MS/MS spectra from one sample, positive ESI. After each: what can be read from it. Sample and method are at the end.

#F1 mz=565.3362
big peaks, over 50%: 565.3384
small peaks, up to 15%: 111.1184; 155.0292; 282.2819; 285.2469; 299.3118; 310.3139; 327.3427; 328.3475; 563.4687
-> No confident match or formula. Observed at 561 s.

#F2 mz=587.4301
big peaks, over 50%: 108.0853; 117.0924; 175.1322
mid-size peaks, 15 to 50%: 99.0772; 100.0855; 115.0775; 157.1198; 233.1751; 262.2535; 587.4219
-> Ion formula probably C36H59O6+. This scan alone may not settle the call. Some main peaks are unassigned, so the spectrum may be mixed. Observed at 562 s.

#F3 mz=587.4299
big peaks, over 50%: 108.0856; 117.0908 [C6H13O2+]; 137.1064
mid-size peaks, 15 to 50%: 79.0608; 87.0442 [C4H7O2+]; 115.0758 [C6H11O2+]; 175.1340 [C9H19O3+]
small peaks, up to 15%: 99.0818 [C6H11O+]; 109.0862; 233.1784
-> Ion formula probably C36H59O6+. This scan alone may not settle the call. Observed at 564 s.

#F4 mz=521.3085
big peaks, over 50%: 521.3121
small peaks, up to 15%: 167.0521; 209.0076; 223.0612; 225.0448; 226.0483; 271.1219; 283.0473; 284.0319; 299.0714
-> Likely siloxane background ion. This scan alone may not settle the call. Observed at 564 s.

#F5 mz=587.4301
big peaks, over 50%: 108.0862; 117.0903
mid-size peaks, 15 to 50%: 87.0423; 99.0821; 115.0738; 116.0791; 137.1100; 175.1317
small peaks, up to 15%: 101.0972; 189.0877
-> Ion formula probably C36H59O6+. This scan alone may not settle the call. Some main peaks are unassigned, so the spectrum may be mixed. Observed at 565 s.

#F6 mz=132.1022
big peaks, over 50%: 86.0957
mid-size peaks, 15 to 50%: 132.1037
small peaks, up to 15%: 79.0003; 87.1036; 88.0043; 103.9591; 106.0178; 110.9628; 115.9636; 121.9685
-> Composition C6H14NO2+; not identified further. This scan alone may not settle the call. Observed at 566 s.

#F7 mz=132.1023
big peaks, over 50%: 86.0965 [C5H12N+ (CH2O2 lost)]
mid-size peaks, 15 to 50%: 132.1014 [C6H14NO2+ (precursor)]
small peaks, up to 15%: 79.9974; 86.0748; 87.0991; 97.0096; 98.0054; 100.0148; 105.9498; 115.0394
-> Tentatively Leucine, CC(C)CC(N)C(=O)O or a related isomer (C6H13NO2, [M+H]+). Observed at 568 s.
Structure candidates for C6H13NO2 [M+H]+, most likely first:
  Leucine, CC(C)CC(N)C(=O)O 50%
  Isoleucine, CCC(C)C(N)C(=O)O 7%
  none of these 43%

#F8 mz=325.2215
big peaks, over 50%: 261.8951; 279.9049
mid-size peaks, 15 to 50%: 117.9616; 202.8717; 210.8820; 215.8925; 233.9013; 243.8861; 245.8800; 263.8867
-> Unassigned. Observed at 570 s.

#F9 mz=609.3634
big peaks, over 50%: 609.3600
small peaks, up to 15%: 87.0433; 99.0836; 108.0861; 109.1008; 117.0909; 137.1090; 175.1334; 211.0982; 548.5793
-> Low-mass fragments fit 109.1008 C8H13+. Observed at 570 s.

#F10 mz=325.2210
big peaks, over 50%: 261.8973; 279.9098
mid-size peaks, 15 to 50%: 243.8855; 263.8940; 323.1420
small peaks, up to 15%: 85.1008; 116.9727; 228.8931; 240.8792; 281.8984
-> Low-mass fragments fit 85.1008 C6H13+. Observed at 571 s.

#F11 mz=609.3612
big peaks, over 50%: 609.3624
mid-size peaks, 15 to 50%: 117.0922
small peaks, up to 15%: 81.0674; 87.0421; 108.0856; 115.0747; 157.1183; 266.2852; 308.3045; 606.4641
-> Low-mass fragments fit 117.0922 C6H13O2+. Observed at 571 s.

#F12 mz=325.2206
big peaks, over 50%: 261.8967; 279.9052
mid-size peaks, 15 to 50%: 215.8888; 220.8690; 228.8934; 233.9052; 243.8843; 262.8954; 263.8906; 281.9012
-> No annotation. Observed at 572 s.

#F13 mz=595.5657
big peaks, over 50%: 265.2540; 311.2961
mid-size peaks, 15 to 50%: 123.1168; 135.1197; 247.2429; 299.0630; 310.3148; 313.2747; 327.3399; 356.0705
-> Ion formula probably C38H75O4+. Some main peaks are unassigned, so the spectrum may be mixed. Observed at 572 s.

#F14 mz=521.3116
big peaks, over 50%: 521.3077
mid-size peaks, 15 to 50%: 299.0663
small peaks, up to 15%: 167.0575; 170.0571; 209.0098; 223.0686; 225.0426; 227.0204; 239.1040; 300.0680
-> Likely siloxane background ion. This scan alone may not settle the call. Observed at 573 s.

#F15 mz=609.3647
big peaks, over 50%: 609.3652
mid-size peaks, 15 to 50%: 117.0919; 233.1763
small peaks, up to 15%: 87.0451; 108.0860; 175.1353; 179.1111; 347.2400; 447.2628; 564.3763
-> Low-mass fragments fit 117.0919 C6H13O2+, 87.0451 C4H7O2+. Observed at 573 s.

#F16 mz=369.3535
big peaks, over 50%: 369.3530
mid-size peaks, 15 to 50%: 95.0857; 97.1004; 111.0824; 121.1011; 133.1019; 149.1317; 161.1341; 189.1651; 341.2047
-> Composition C27H45+; not identified further. This scan alone may not settle the call. Observed at 573 s.

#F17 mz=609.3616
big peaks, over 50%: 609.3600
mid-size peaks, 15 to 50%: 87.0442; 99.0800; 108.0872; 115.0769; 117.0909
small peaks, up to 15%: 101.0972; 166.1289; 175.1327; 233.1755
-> Low-mass fragments fit 101.0972 C6H13O+, 87.0442 C4H7O2+. Observed at 574 s.

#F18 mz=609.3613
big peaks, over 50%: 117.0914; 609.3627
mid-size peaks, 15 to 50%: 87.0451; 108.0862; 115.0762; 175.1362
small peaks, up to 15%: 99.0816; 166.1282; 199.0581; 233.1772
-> Low-mass fragments fit 115.0762 C6H11O2+, 99.0816 C6H11O+, 87.0451 C4H7O2+. Observed at 575 s.

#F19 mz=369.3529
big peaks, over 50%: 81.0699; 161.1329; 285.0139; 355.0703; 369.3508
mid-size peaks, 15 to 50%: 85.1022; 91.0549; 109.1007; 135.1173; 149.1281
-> Ion formula probably C27H45+. Observed at 576 s.

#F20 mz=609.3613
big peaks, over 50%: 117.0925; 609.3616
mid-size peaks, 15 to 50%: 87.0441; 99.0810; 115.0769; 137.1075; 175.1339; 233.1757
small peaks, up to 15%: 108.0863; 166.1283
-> Low-mass fragments fit 137.1075 C8H13N2+, 99.0810 C6H11O+, 87.0441 C4H7O2+. Observed at 576 s.

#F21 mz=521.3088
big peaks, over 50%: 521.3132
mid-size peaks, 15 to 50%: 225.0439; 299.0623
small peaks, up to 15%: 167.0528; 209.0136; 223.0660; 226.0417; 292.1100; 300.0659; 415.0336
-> Likely siloxane background ion. This scan alone may not settle the call. Observed at 576 s.

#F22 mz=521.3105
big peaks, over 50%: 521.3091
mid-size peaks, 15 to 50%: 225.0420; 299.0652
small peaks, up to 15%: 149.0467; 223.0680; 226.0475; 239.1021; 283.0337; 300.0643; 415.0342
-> Not annotated. Observed at 578 s.

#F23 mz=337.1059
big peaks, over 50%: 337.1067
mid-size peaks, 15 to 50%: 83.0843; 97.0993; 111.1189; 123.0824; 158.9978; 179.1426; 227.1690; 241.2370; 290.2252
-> Ion formula probably C18H18NaO5+. This scan alone may not settle the call. Some main peaks are unassigned, so the spectrum may be mixed. Observed at 581 s.

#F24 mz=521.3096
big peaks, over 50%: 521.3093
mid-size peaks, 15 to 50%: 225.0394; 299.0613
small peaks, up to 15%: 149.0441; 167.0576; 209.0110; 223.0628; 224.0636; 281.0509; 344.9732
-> Unassigned. Observed at 581 s.

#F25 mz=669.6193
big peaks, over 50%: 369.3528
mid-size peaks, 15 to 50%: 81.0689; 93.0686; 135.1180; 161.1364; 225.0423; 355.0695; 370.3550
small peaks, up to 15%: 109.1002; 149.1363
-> Ion formula probably C45H81O3+. Observed at 581 s.

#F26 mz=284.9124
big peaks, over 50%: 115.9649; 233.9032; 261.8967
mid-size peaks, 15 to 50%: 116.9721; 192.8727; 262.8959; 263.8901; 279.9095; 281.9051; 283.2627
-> Likely inorganic or metal-containing ion. Observed at 581 s.

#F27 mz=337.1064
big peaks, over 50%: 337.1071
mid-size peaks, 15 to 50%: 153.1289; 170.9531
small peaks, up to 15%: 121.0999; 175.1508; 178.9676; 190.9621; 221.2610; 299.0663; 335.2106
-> Ion formula probably C18H18NaO5+. This scan alone may not settle the call. Observed at 581 s.

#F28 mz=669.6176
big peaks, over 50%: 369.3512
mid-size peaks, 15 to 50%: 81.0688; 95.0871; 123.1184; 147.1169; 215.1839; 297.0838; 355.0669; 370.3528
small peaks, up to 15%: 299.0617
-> Ion formula probably C45H81O3+. Some main peaks are unassigned, so the spectrum may be mixed. Observed at 582 s.

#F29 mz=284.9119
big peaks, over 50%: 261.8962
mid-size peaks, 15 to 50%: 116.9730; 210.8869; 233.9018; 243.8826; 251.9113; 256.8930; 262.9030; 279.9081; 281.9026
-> Likely inorganic or metal-containing ion. Observed at 582 s.

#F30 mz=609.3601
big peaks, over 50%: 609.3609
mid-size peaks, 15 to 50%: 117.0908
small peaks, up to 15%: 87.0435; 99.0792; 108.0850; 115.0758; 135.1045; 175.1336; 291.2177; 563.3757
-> Low-mass fragments fit 87.0435 C4H7O2+. Observed at 582 s.

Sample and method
Organism: Homo sapiens
Acquired on: maXis
Preparation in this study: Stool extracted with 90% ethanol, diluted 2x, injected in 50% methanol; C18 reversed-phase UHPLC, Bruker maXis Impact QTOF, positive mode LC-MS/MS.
Clinical group: rotavirus vaccine responder
Material: stool
Treatment: antibiotic use: Never
Cesarean delivery: No
Extract: 90% ethanol
Dataset: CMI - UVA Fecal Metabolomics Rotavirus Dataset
